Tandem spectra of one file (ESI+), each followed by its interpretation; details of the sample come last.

MsmsSpectrum(id="S1", precursor=367.2472, charge="1+", masses=[367.246, 349.237, 268.162, 267.159, 249.148, 211.095, 209.117, 207.138, 151.112, 149.096, 139.112, 135.117, 135.080, 133.101, 127.112, 125.096, 123.080, 121.101, 119.086, 111.080, 109.101, 109.065, 107.086, 99.081, 99.044, 97.065, 95.086, 95.049, 93.070, 85.065, 83.086, 81.070, 71.086, 71.049, 69.070, 67.055], heights=[100, 8, 8, 22, 11, 23, 15, 9, 11, 13, 10, 8, 19, 13, 16, 15, 12, 10, 10, 11, 35, 11, 21, 18, 20, 9, 20, 11, 16, 11, 9, 16, 12, 12, 9, 11], ion=["precursor", "C21H33O4+ (loss of H2O)", "", "C15H23O4+", "C15H21O3+", "", "C12H17O3+", "C13H19O2+", "C10H15O+", "C10H13O+", "C9H15O+", "C10H15+", "C9H11O+", "C10H13+", "C8H15O+", "C8H13O+", "", "C9H13+", "C9H11+", "C7H11O+", "C8H13+", "C7H9O+", "C8H11+", "C6H11O+", "C5H7O2+", "C6H9O+", "C7H11+", "C6H7O+", "C7H9+", "C5H9O+", "C6H11+", "C6H9+", "C5H11+", "C4H7O+", "C5H9+", "C5H7+"])
Annotation: Tentative composition C21H35O5+. Eluted at 3.9 min.

MsmsSpectrum(id="S2", precursor=563.3600, charge="1+", masses=[563.361, 447.272, 371.171, 311.149, 269.138, 251.128, 245.139, 227.128, 209.117, 201.149, 193.087, 191.107, 167.107, 163.112, 149.060, 147.117, 145.102, 135.117, 133.101, 125.096, 123.081, 119.086, 109.101, 107.086, 105.070, 105.034, 99.081, 99.044, 97.101, 95.086, 93.070, 91.054, 83.086, 81.070, 67.055, 62.061], heights=[34, 10, 6, 5, 8, 5, 4, 8, 11, 4, 7, 10, 5, 7, 100, 9, 7, 4, 4, 15, 5, 8, 7, 9, 8, 10, 4, 6, 5, 9, 6, 4, 6, 6, 5, 4], ion=["precursor", "C26H39O6+", "C18H27O8+", "C16H23O6+", "C14H21O5+", "C14H19O4+", "C12H21O5+", "C12H19O4+", "C12H17O3+", "C11H21O3+", "C11H13O3+", "C12H15O2+", "C10H15O2+", "C11H15O+", "C9H9O2+", "C11H15+", "C11H13+", "C10H15+", "C10H13+", "C8H13O+", "", "C9H11+", "C8H13+", "C8H11+", "C8H9+", "C7H5O+", "", "C5H7O2+", "C7H13+", "C7H11+", "C7H9+", "", "C6H11+", "C6H9+", "C5H7+", ""])
Annotation: Tentative composition C32H51O8+. This ion alone may not settle the call. Eluted at 3.9 min.

MsmsSpectrum(id="S3", precursor=379.2456, charge="1+", masses=[379.247, 361.239, 338.109, 337.105, 319.224, 211.001, 209.118, 189.127, 183.138, 149.133, 149.096, 147.117, 145.101, 135.117, 135.081, 133.101, 127.112, 125.096, 125.060, 123.081, 121.101, 119.086, 111.081, 109.101, 107.086, 99.081, 99.044, 97.065, 95.086, 93.070, 85.065, 81.070, 71.086, 71.050, 69.070, 69.034], heights=[100, 9, 9, 37, 12, 7, 39, 7, 14, 10, 8, 9, 8, 9, 7, 10, 7, 29, 10, 11, 18, 7, 7, 15, 19, 13, 8, 9, 20, 15, 11, 13, 8, 9, 9, 7], ion=["precursor", "C22H33O4+ (loss of H2O)", "", "", "", "", "C12H17O3+", "C13H17O+", "C11H19O2+", "C11H17+", "C10H13O+", "C11H15+", "C11H13+", "C10H15+", "C9H11O+", "C10H13+", "C8H15O+", "C8H13O+", "C7H9O2+", "", "C9H13+", "C9H11+", "C7H11O+", "C8H13+", "C8H11+", "C6H11O+", "C5H7O2+", "C6H9O+", "C7H11+", "C7H9+", "C5H9O+", "C6H9+", "C5H11+", "C4H7O+", "C5H9+", "C4H5O+"])
Annotation: Likely formula C22H34O5 ([M+H]+, ion C22H35O5+). A better scan would help confirm this. Eluted at 3.9 min.

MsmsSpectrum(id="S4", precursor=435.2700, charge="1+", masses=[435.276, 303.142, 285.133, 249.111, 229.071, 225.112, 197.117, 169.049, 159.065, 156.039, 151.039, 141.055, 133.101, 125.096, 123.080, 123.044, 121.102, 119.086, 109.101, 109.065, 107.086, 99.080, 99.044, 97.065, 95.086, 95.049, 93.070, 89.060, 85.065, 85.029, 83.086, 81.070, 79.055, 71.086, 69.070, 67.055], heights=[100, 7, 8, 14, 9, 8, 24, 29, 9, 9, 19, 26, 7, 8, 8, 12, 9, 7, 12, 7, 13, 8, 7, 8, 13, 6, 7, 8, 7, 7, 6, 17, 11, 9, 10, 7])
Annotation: Small ions: 141.055 C7H9O3+, 133.101 C10H13+, 121.102 C9H13+, 119.086 C9H11+, 109.101 C8H13+, 107.086 C8H11+, 95.086 C7H11+, 93.070 C7H9+, 89.060 C4H9O2+, 85.065 C5H9O+, 85.029 C4H5O2+, 83.086 C6H11+, 81.070 C6H9+, 79.055 C6H7+, 71.086 C5H11+, 69.070 C5H9+, 67.055 C5H7+. Eluted at 3.9 min.

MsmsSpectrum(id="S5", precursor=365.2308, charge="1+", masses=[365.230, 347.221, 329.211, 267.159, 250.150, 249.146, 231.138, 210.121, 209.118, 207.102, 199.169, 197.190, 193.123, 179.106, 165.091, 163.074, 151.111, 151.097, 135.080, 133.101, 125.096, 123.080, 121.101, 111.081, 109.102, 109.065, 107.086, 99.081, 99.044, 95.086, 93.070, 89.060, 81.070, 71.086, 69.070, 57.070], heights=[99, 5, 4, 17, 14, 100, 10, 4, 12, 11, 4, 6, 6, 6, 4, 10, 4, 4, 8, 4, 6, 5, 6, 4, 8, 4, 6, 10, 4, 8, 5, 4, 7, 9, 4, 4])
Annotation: Small ions: 125.096 C8H13O+, 121.101 C9H13+, 109.102 C8H13+, 107.086 C8H11+, 95.086 C7H11+, 81.070 C6H9+, 71.086 C5H11+. Eluted at 3.9 min.

MsmsSpectrum(id="S6", precursor=381.2249, charge="1+", masses=[381.225, 363.292, 321.204, 209.117, 185.118, 165.127, 165.091, 163.076, 155.107, 149.096, 139.112, 133.102, 127.112, 127.075, 125.096, 123.080, 123.042, 121.101, 119.086, 113.060, 111.081, 109.101, 109.065, 107.086, 105.034, 99.081, 99.044, 95.086, 93.070, 89.060, 85.065, 81.070, 71.086, 71.050, 69.070, 57.070], heights=[100, 6, 6, 12, 7, 6, 12, 20, 6, 6, 8, 8, 8, 10, 11, 6, 11, 10, 5, 7, 6, 8, 8, 7, 7, 11, 9, 11, 9, 10, 8, 14, 10, 6, 6, 6], ion=["precursor", "", "C17H30NaO4+ (loss of C2H4O2)", "C12H17O3+", "C10H17O3+", "C11H17O+", "C10H13O2+", "C10H11O2+", "C9H15O2+", "C10H13O+", "C9H15O+", "C10H13+", "C8H15O+", "C7H11O2+", "C8H13O+", "", "C5H8NaO2+", "C9H13+", "C9H11+", "C6H9O2+", "C7H11O+", "C8H13+", "C7H9O+", "C8H11+", "C7H5O+", "C6H11O+", "C5H7O2+", "C7H11+", "C7H9+", "C4H9O2+", "C5H9O+", "C6H9+", "C5H11+", "C4H7O+", "C5H9+", "C4H9+"])
Annotation: Tentative composition C19H34NaO6+. This ion alone may not settle the call. Eluted at 3.9 min.

MsmsSpectrum(id="S7", precursor=548.2498, charge="1+", masses=[431.280, 245.138, 227.127, 189.112, 165.090, 163.076, 153.091, 149.096, 149.060, 145.102, 143.107, 137.096, 135.080, 133.102, 125.096, 123.081, 121.101, 119.086, 111.081, 109.102, 109.065, 107.086, 99.081, 99.044, 97.101, 97.065, 95.086, 95.049, 93.070, 89.060, 83.086, 81.070, 69.070, 67.055, 59.050, 55.055], heights=[28, 48, 65, 39, 29, 79, 28, 40, 83, 31, 37, 36, 30, 28, 100, 30, 34, 40, 42, 55, 31, 66, 38, 28, 60, 18, 89, 27, 62, 18, 49, 61, 19, 46, 35, 44], ion=["", "C12H21O5+", "C12H19O4+", "C9H17O4+", "C10H13O2+", "C10H11O2+", "C9H13O2+", "C10H13O+", "C9H9O2+", "C11H13+", "C8H15O2+", "C9H13O+", "C9H11O+", "C10H13+", "C8H13O+", "", "C9H13+", "C9H11+", "C7H11O+", "C8H13+", "C7H9O+", "C8H11+", "C6H11O+", "C5H7O2+", "C7H13+", "C6H9O+", "C7H11+", "C6H7O+", "C7H9+", "C4H9O2+", "C6H11+", "C6H9+", "C5H9+", "C5H7+", "C3H7O+", "C4H7+"])
Annotation: Tentative composition C28H38NO10+. Eluted at 3.9 min.
Possible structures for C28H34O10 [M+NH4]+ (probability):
- bis[2-(2-benzoyloxyethoxy)ethyl] hexanedioate, O=C(CCCCC(=O)OCCOCCOC(=O)c1ccccc1)OCCOCCOC(=O)c1ccccc1, p=0.30
- other, p=0.70

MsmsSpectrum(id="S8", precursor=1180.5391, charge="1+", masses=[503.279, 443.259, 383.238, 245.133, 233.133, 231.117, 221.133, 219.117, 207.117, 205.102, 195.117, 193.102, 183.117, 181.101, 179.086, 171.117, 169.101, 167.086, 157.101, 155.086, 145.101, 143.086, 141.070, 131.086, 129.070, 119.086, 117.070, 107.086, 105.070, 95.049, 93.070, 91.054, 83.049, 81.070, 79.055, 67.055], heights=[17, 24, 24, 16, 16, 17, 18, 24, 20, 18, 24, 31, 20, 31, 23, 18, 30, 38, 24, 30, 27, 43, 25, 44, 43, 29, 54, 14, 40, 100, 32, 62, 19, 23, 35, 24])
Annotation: Small ions: 171.117 C13H15+, 169.101 C13H13+, 157.101 C12H13+, 155.086 C12H11+, 145.101 C11H13+, 143.086 C11H11+, 141.070 C11H9+, 131.086 C10H11+, 129.070 C10H9+, 119.086 C9H11+, 117.070 C9H9+, 107.086 C8H11+, 105.070 C8H9+, 95.049 C6H7O+, 93.070 C7H9+, 91.054 C7H7+, 83.049 C5H7O+, 81.070 C6H9+, 79.055 C6H7+, 67.055 C5H7+. Eluted at 3.9 min.

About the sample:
Source: Homo sapiens
Instrument: Q Exactive
This injection: material: oral cavity swab; time: day 6; method: C18 reverse phase, positive ESI, Q Exactive; extract: ethanol-water (9:1)
Tags: SEED, untargeted metabolomics, fecal
Accession: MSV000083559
